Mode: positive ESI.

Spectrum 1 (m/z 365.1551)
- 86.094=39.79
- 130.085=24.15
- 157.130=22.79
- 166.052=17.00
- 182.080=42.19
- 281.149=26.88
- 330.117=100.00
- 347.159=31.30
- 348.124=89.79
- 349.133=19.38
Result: Losses from the precursor: H2O + NH3 to 330.117. No formula scored well. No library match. Retention 136 s.

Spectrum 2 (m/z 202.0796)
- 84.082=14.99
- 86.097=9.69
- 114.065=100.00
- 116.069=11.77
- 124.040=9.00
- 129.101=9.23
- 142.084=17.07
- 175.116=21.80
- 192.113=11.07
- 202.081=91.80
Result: No formula scored well. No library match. Retention 20 s.

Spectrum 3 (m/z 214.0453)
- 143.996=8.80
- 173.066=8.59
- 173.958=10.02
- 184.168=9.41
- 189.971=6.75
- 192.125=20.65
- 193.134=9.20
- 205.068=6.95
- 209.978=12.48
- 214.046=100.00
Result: Best ion formula, uncertain: C10H9NNaO3+. This ion alone may not settle the call. Retention 150 s.

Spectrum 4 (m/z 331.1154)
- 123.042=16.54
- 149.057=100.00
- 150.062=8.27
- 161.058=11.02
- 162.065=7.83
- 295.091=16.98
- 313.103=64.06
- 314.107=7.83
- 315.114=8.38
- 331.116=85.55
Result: Best ion formula, uncertain: C18H19O6+. This scan alone may not settle the call. Retention 175 s.

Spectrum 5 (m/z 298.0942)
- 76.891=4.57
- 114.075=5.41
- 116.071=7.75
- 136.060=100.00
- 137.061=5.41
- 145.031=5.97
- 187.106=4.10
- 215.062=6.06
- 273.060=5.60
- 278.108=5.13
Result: Tentatively 5'-methylthioadenosine, CSCC1OC(n2cnc3c(N)ncnc32)C(O)C1O (C11H15N5O3S, [M+H]+). This scan alone may not settle the call. Retention 117 s.
Chance of each structure for C11H15N5O3S [M+H]+: 5'-methylthioadenosine, CSCC1OC(n2cnc3c(N)ncnc32)C(O)C1O: 68% | not listed: 32%
Peak formulas, by exact mass: 116.071 C5H10NO2+ | 136.060 C5H6N5+ | 145.031 C6H9O2S+

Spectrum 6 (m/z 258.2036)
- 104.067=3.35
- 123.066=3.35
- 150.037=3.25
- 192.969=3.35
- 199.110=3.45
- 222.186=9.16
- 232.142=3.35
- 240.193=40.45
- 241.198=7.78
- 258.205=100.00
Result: Likely formula C14H27NO3 ([M+H]+, ion C14H28NO3+). This scan alone may not settle the call. Retention 157 s.
Peak formulas, by exact mass: 222.186 C14H24NO+ | 240.193 C14H26NO2+ | 258.205 precursor

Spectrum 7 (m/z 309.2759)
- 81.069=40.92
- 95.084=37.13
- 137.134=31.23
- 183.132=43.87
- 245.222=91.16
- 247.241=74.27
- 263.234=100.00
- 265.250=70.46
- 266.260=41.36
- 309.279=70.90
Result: Ion formula C20H37O2+; adduct and structure open. This scan alone may not settle the call. Some main peaks are unassigned, so the spectrum may be mixed. Retention 38 s.

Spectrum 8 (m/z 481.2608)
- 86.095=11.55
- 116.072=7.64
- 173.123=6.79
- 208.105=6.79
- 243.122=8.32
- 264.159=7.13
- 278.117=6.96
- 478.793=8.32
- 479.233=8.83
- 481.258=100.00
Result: Best ion formula, uncertain: C21H38N4NaO7+. This ion alone may not settle the call. Retention 165 s.
Peak formulas, by exact mass: 86.095 C5H12N+ | 116.072 C5H10NO2+ | 208.105 C8H15N3NaO2+ | 481.258 precursor

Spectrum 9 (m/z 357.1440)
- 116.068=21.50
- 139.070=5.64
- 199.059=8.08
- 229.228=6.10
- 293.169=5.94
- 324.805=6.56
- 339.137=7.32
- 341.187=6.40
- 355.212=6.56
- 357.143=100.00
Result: Best ion formula, uncertain: C19H21N2O5+. This ion alone may not settle the call. Retention 177 s.

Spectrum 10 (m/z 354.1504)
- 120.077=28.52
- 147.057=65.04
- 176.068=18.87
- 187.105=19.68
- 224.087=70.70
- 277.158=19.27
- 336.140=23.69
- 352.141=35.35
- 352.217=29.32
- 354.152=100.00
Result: Losses from the precursor: H2O to 336.140. No formula scored well. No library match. Retention 109 s.

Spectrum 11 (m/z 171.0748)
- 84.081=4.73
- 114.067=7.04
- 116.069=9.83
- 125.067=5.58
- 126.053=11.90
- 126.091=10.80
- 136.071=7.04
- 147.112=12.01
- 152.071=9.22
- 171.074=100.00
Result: Losses from the precursor: CH3NO to 126.053. No formula scored well. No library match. Retention 20 s.

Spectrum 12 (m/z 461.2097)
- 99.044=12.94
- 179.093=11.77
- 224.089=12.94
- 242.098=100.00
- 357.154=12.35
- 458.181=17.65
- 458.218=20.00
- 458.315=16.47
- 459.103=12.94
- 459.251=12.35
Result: Likely formula C9H17NO5 ([2M+Na]+, ion C18H34N2NaO10+). This ion alone may not settle the call. Retention 103 s.
Peak formulas, by exact mass: 99.044 C5H7O2+ | 179.093 C7H15O5+ | 224.089 C9H15NNaO4+

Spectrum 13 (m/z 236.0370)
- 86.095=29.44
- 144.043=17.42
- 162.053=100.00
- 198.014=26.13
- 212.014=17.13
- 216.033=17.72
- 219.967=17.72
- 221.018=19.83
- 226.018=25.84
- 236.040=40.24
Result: No formula scored well. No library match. Retention 128 s.

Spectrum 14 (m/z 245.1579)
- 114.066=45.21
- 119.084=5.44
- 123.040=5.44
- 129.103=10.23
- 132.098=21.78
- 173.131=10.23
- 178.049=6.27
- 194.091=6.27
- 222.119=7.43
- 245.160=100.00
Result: Best ion formula, uncertain: C10H21N4O3+. This scan alone may not settle the call. Retention 118 s.

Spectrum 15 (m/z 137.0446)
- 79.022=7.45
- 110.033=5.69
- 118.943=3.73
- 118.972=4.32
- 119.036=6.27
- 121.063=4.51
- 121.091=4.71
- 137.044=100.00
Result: Best ion formula, uncertain: C5H5N4O+. Retention 46 s.

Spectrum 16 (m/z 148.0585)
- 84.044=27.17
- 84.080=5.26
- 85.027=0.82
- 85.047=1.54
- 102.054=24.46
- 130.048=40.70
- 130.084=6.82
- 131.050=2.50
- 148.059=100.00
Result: [M+H]+ of C5H9NO4, probably glutamic acid, NC(CCC(=O)O)C(=O)O. Retention 18 s.
Chance of each structure for C5H9NO4 [M+H]+: glutamic acid, NC(CCC(=O)O)C(=O)O: 78% | not listed: 22%
Peak formulas, by exact mass: 84.044 C4H6NO+ | 102.054 C4H8NO2+ | 130.048 C5H8NO3+ | 148.059 precursor

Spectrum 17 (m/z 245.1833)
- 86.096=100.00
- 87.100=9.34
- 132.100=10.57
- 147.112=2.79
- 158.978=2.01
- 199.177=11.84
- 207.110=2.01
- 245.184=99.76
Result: Likely formula C12H24N2O3 ([M+H]+, ion C12H25N2O3+). This scan alone may not settle the call. Retention 135 s.
Chance of each structure for C12H24N2O3 [M+H]+: Leucylleucine, CC(C)CC(N)C(=O)NC(CC(C)C)C(=O)O: 23% | H-Leu-Ile-OH, CCC(C)C(NC(=O)C(N)CC(C)C)C(=O)O: 10% | H-Ile-Leu-OH, CCC(C)C(N)C(=O)NC(CC(C)C)C(=O)O: 4% | not listed: 63%
Peak formulas, by exact mass: 86.096 C5H12N+ | 245.184 precursor

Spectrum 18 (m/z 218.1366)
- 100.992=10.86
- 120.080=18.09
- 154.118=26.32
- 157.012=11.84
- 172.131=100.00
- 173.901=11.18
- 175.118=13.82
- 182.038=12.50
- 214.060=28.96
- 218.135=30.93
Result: Ion formula C10H20NO4+; adduct and structure open. This scan alone may not settle the call. Retention 117 s.

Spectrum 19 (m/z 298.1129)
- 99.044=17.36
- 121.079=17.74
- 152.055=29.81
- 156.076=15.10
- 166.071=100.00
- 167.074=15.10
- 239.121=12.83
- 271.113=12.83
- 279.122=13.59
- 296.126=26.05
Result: Losses from the precursor: C5H8O4 to 166.071, C6H10O4 to 152.055. No formula scored well. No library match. Retention 97 s.

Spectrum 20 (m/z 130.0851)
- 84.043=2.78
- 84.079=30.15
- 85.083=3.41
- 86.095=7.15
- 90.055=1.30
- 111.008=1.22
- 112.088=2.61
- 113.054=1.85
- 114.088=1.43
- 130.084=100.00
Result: Losses from the precursor: CO2 to 86.095, CH2O2 to 84.079. Low-mass fragments fit 84.079 C5H10N+. Ranked ion formulas (unconfirmed): C6H12NO2+ (score 0.49, explains 49%). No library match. Retention 20 s.

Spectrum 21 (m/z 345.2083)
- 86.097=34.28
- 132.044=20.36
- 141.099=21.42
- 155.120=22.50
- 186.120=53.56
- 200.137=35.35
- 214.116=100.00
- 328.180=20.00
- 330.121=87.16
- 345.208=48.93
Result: Losses from the precursor: NH3 to 328.180. Low-mass fragments fit 86.097 C5H12N+. No formula scored well. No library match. Retention 136 s.

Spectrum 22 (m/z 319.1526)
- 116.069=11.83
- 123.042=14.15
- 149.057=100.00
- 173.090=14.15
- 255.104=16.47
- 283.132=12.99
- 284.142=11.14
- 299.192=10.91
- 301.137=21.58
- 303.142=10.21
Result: Ion formula C18H23O5+; adduct and structure open. This scan alone may not settle the call. Some main peaks are unassigned, so the spectrum may be mixed. Retention 153 s.

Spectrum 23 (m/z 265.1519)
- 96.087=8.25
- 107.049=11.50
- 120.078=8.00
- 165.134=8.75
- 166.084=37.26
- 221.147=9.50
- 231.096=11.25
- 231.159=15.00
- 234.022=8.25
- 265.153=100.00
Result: Best ion formula, uncertain: C14H21N2O3+. This scan alone may not settle the call. Retention 167 s.

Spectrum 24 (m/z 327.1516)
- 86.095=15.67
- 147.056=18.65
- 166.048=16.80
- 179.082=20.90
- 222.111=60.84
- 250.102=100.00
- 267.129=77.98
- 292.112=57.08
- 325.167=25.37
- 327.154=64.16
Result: Best ion formula, uncertain: C15H23N2O6+. This scan alone may not settle the call. Retention 171 s.

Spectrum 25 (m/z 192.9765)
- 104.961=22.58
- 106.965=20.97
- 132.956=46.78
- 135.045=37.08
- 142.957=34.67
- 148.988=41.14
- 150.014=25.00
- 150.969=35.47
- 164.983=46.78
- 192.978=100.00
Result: Losses from the precursor: C2H4O2 to 132.956. No formula scored well. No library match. Retention 87 s.

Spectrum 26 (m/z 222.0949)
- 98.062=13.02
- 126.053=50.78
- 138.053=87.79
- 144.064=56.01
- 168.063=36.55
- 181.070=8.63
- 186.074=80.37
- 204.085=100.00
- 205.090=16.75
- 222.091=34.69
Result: Tentatively N-acetylglucosamine, CC(=O)NC1C(O)OC(CO)C(O)C1O or a related isomer (C8H15NO6, [M+H]+). Retention 19 s.
Peak formulas, by exact mass: 98.062 C5H8NO+ | 126.053 C6H8NO2+ | 144.064 C6H10NO3+ | 181.070 C6H13O6+ | 204.085 C8H14NO5+

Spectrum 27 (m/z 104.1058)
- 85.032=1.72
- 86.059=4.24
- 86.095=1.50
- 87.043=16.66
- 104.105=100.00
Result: Ion formula C5H14NO+; adduct and structure open. This scan alone may not settle the call. Retention 18 s.

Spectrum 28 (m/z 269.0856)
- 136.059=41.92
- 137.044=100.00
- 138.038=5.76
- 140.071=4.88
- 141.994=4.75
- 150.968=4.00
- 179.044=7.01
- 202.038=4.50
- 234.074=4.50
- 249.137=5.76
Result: [M+H]+ of C10H12N4O5, probably Inosine, O=c1nc[nH]c2c1ncn2C1OC(CO)C(O)C1O. This scan alone may not settle the call. Retention 34 s.
Chance of each structure for C10H12N4O5 [M+H]+: Inosine, O=c1nc[nH]c2c1ncn2C1OC(CO)C(O)C1O: 74% | not listed: 26%
Peak formulas, by exact mass: 136.059 C4H10NO4+ | 137.044 C4H9O5+ | 140.071 C7H10NO2+ | 179.044 C8H7N2O3+

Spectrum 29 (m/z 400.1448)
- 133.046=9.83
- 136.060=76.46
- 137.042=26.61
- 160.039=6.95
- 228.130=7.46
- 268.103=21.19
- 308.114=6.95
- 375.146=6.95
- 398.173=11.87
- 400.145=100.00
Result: Likely formula C15H21N5O8 ([M+H]+, ion C15H22N5O8+). This scan alone may not settle the call. Retention 94 s.
Chance of each structure for C15H21N5O8 [M+H]+: Nc1ncnc2c1ncn2C1OC(COC2OC(CO)C(O)C2O)C(O)C1O: 25% | Nc1ncnc2c1ncn2C1OC(CO)C(OC2OC(CO)C(O)C2O)C1O: 13% | Nc1ncnc2c1ncn2C1OC(CO)C(O)C1OC1OC(CO)C(O)C1O: 8% | Nc1ncnc2c1ncn2C1OC(COC2OCC(O)C(O)C2O)C(O)C1O: 3% | OCC1OC(Nc2ncnc3c2ncn3C2OC(CO)C(O)C2O)C(O)C1O: 3% | not listed: 48%
Peak formulas, by exact mass: 160.039 C9H6NO2+ | 400.145 precursor

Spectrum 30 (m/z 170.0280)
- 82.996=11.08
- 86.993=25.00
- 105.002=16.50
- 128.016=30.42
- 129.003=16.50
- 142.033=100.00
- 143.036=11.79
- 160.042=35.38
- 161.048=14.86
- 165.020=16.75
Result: Losses from the precursor: CO to 142.033, C2H2O to 128.016. No formula scored well. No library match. Retention 16 s.

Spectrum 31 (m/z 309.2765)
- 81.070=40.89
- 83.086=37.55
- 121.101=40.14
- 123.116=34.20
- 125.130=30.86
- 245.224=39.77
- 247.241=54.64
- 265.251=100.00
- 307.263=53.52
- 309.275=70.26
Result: A weak lead: FA 18:2 ethyl ester, C20H36O2, [M+H]+. Retention 60 s.
Peak formulas, by exact mass: 81.070 C6H9+ | 83.086 C6H11+ | 121.101 C9H13+ | 123.116 C9H15+ | 245.224 C18H29+ | 247.241 C18H31+ | 265.251 C18H33O+ | 309.275 precursor

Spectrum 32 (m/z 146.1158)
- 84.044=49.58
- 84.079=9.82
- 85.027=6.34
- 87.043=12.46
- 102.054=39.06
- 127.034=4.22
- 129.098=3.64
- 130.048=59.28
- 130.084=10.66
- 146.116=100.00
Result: Losses from the precursor: C3H9N to 87.043. Low-mass fragments fit 102.054 C4H8NO2+, 87.043 C4H7O2+, 84.079 C5H10N+. No formula scored well. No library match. Retention 19 s.

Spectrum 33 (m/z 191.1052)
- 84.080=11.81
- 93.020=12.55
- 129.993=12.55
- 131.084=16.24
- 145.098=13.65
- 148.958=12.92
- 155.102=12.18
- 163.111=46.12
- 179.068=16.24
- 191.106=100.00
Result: Losses from the precursor: CO to 163.111, CH2O2 to 145.098, C2H4O2 to 131.084. Low-mass fragments fit 84.080 C5H10N+. No formula scored well. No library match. Retention 160 s.

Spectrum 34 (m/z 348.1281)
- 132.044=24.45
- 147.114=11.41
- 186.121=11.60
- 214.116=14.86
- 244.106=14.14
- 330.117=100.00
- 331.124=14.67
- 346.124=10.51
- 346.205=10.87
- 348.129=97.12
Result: Best ion formula, uncertain: C17H19N2O6+. The selected precursor is its M+1 isotope peak. Retention 135 s.

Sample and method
Organism: Mus musculus
Acquired on: maXis
Preparation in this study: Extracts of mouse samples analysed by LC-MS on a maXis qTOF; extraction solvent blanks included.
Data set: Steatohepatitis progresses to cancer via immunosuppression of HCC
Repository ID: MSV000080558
